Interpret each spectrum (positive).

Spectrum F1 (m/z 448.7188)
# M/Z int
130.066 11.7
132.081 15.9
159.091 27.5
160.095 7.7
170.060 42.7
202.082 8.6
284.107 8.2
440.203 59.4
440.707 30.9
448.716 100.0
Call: Fragments with one fitting formula: 132.081 C9H10N+. Retention 2.3 min.

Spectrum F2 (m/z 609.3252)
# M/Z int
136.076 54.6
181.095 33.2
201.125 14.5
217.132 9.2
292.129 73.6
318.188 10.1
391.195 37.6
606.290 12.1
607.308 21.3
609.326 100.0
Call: Likely formula C28H44N6O9 ([M+H]+, ion C28H45N6O9+). This scan alone may not settle the call. Estimated probability 0.81. Retention 2.6 min.
Ranked candidates for C28H44N6O9 [M+H]+: CC(C)C(NC(=O)C(NC(=O)C(NC(=O)C(CCC(N)=O)NC(=O)C(N)Cc1ccc(O)cc1)C(C)C)C(C)O)C(=O)O (in silico), p=0.08 | CC(C)C(NC(=O)C(CCC(N)=O)NC(=O)C(N)Cc1ccc(O)cc1)C(=O)NC(C(=O)NC(C(=O)O)C(C)O)C(C)C (in silico), p=0.03 | none of these, p=0.89
Assigned peaks: 136.076 C8H10NO+ | 201.125 C9H17N2O3+ | 292.129 C14H18N3O4+ | 609.326 C28H45N6O9+ (precursor)

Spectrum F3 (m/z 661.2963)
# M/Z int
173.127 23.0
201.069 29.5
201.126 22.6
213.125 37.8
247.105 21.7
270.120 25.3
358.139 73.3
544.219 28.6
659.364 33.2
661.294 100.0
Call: Unknown. Retention 2.7 min.

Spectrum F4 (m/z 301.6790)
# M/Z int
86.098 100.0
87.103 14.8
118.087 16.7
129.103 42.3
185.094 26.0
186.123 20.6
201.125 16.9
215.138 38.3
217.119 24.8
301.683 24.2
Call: Fragments with one fitting formula: 86.098 C5H12N+. Retention 1.6 min.

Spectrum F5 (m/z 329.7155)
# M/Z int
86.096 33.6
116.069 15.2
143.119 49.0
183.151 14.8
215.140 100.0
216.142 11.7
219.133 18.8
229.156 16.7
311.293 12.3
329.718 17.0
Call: Fragments with one fitting formula: 116.069 C5H10NO2+, 86.096 C5H12N+. Retention 2.3 min.

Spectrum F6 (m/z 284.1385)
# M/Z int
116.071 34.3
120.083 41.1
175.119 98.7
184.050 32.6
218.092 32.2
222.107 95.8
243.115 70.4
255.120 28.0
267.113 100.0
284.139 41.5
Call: Best ion formula, uncertain: C16H18N3O2+. This scan alone may not settle the call. Much of the strong signal is not assigned to this ion. Retention 2.2 min.

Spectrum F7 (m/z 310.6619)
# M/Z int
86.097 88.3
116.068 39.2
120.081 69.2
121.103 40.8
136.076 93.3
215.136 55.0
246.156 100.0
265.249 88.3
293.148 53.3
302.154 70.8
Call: Fragments with one fitting formula: 86.097 C5H12N+. Retention 2.0 min.

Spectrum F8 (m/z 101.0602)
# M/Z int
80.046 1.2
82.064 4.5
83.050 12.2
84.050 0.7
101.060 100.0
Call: Likely formula C5H8O2 ([M+H]+, ion C5H9O2+). This scan alone may not settle the call. Estimated probability 0.88. Retention 0.3 min.
Ranked candidates for C5H8O2 [M+H]+: Glutaraldehyde, O=CCCCC=O, p=0.10 | 4-pentenoic acid, C=CCCC(=O)O, p=0.04 | none of these, p=0.86
Assigned peaks: 83.050 C5H7O+ | 101.060 C5H9O2+ (precursor)

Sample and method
Species: Mus musculus
Acquired on: maXis
Treatment: high-fat diet
Time: 11 months
Material: feces
Strain: C57Bl/6
Genotype: wild type
Health: NASH, obesity, HCC
Antibiotics: none
Extract: ethanol-water (9:1)
Method: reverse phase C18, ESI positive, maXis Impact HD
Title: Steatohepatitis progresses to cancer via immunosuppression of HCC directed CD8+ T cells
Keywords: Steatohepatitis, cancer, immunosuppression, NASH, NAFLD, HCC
